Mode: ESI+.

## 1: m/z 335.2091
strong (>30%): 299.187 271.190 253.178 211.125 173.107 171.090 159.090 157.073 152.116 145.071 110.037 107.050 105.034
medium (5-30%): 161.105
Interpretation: Mass differences fit 2 H2O to 299.187. Small ions: 173.107 C11H13N2+. Formula: undetermined. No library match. RT = 3.7 min

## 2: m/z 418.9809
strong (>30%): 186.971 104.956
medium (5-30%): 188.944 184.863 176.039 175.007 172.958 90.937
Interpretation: Reads as inorganic or metal-containing ion. RT = 6.1 min

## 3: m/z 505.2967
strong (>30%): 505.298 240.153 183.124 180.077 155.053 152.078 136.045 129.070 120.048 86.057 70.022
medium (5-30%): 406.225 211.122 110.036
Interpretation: Formula: undetermined. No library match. RT = 3.1 min

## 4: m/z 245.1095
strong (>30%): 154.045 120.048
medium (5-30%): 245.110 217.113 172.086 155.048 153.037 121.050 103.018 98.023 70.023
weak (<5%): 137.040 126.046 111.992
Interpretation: Mass differences fit C3H9NO2 to 154.045. Formula: undetermined. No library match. RT = 2.8 min

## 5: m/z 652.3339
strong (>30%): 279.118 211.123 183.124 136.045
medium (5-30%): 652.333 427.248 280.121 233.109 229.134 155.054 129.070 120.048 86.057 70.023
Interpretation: Formula: undetermined. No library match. RT = 2.9 min

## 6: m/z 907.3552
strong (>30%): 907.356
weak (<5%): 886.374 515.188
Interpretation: Ion formula probably C42H60NaO20+. A better scan would help confirm this. RT = 6.6 min.
Fragment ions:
- 907.356 precursor
- 515.188 C25H32NaO10+

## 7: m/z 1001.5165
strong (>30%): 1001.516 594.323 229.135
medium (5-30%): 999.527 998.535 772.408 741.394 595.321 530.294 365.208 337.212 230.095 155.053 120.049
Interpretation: Formula: undetermined. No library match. RT = 3.1 min

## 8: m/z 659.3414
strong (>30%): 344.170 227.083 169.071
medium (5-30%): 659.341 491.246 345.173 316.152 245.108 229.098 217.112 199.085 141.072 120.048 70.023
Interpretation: Ion formula probably C32H47N6O9+. The call may need more than this one scan. RT = 3.0 min.
Fragment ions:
- 659.341 precursor
- 491.246 C19H35N6O9+
- 229.098 C13H13N2O2+
- 199.085 C10H9N5+•
- 169.071 C5H13O6+
Ranked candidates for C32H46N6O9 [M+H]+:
- CC(N)C(=O)N1CCCC1C(=O)NC(Cc1ccccc1)C(=O)N1CCCC1C(=O)NC(CCC(=O)O)C(=O)NC(C(=O)O)C(C)C (in silico) 0.13
- not listed 0.87

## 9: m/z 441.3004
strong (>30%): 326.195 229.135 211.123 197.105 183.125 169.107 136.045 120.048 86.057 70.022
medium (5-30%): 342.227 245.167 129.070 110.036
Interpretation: Formula: undetermined. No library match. RT = 3.0 min

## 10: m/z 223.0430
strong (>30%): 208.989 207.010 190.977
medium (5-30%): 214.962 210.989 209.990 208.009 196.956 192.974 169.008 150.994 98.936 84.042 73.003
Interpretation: Reads as inorganic or metal-containing ion. A better scan would help confirm this. RT = 4.0 min

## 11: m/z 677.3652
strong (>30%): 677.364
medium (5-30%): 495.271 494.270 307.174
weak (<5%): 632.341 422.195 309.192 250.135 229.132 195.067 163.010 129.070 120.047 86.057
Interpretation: Mass differences fit CH3NO to 632.341. Formula: undetermined. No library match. RT = 4.0 min

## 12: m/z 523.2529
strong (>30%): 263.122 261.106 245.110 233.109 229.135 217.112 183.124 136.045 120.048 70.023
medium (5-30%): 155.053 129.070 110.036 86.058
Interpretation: Formula: undetermined. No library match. RT = 3.0 min

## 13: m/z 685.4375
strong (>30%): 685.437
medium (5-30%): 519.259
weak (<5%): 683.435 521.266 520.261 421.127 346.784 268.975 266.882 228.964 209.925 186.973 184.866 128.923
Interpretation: Ion formula probably C42H63NaO4P+. This ion alone may not settle the call. RT = 6.8 min

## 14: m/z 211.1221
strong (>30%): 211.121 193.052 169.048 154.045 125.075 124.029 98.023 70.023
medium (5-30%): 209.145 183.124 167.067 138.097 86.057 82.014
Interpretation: Formula: undetermined. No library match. RT = 4.1 min

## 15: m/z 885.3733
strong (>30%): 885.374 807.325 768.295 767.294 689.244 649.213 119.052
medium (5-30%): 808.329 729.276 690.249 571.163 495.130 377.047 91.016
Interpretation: Ion formula probably C42H61O20+. This ion alone may not settle the call. RT = 6.6 min

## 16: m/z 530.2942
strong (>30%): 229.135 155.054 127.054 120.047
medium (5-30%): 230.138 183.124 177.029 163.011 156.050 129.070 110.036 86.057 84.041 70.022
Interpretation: Small ions: 127.054 C10H7+. Formula: undetermined. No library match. RT = 3.2 min

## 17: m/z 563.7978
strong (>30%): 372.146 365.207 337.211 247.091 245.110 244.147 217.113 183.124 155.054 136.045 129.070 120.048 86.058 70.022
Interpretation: Formula: undetermined. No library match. RT = 3.2 min

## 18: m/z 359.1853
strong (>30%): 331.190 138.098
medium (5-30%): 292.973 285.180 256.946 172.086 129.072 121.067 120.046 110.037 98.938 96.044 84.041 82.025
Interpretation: Mass differences fit CO to 331.190. Small ions: 172.086 C10H10N3+. Formula: undetermined. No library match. RT = 4.3 min

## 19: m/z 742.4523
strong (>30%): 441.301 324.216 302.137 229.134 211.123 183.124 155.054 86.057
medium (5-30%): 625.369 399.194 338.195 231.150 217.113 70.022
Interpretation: Ion formula probably C38H60N7O8+. The call may need more than this one scan. RT = 3.6 min.
Fragment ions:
- 625.369 C33H49N6O6+
- 338.195 C18H28NO5+
- 324.216 C18H30NO4+
- 302.137 C13H16N7O2+
- 229.134 C14H17N2O+
- 211.123 C14H15N2+
- 183.124 C8H15N4O+
Ranked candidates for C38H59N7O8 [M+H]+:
- CCC(C)C(NC(=O)C(NC(=O)C1CCCN1C(=O)C(Cc1ccccc1)NC(=O)C1CCCN1C(=O)CN)C(C)CC)C(=O)NC(C(=O)O)C(C)C 0.13
- CCC(C)C(NC(=O)C1CCCN1C(=O)C(Cc1ccccc1)NC(=O)C1CCCN1C(=O)CN)C(=O)NC(CC(C)C)C(=O)NC(C(=O)O)C(C)C 0.07
- not listed 0.80

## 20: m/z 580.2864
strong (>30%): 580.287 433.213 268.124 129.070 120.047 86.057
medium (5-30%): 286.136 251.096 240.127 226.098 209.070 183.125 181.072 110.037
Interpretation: Formula: undetermined. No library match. RT = 3.0 min

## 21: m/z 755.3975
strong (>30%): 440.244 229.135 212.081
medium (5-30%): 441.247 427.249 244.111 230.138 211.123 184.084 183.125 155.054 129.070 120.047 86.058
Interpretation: Formula: undetermined. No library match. RT = 2.9 min

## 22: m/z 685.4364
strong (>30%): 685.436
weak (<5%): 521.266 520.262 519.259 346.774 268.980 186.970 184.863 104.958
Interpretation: Ion formula probably C42H63NaO4P+. This ion alone may not settle the call. RT = 7.2 min

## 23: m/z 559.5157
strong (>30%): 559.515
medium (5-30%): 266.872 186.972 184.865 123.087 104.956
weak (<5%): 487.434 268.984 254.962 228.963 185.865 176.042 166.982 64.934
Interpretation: Reads as inorganic or metal-containing ion. RT = 7.4 min

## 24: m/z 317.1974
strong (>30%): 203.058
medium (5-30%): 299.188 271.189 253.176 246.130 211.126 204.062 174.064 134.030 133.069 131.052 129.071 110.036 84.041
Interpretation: Formula: undetermined. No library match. RT = 3.7 min

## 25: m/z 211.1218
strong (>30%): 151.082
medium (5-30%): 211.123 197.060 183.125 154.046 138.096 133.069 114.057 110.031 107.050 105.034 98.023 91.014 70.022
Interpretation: Formula: undetermined. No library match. RT = 3.5 min

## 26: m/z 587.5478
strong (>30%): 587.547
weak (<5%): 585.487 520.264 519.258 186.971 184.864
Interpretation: Reads as inorganic or metal-containing ion. A better scan would help confirm this. RT = 7.2 min

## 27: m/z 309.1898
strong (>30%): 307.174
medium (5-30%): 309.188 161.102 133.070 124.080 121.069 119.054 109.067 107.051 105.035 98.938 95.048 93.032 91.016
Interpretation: Formula: undetermined. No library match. RT = 4.0 min

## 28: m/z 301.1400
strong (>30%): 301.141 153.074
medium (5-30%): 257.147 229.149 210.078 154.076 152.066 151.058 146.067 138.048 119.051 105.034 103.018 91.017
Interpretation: Formula: undetermined. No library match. RT = 3.9 min

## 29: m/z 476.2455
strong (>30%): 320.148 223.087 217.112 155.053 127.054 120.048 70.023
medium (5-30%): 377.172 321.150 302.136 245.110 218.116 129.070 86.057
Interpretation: Small ions: 127.054 C10H7+. Formula: undetermined. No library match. RT = 2.8 min

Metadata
Organism: Paenibacillus
Mass spectrometer: impact HD
Material: bacterial culture extract
Medium: Nutrient Broth
Time: 96 h
Treatment: coffee extract
Data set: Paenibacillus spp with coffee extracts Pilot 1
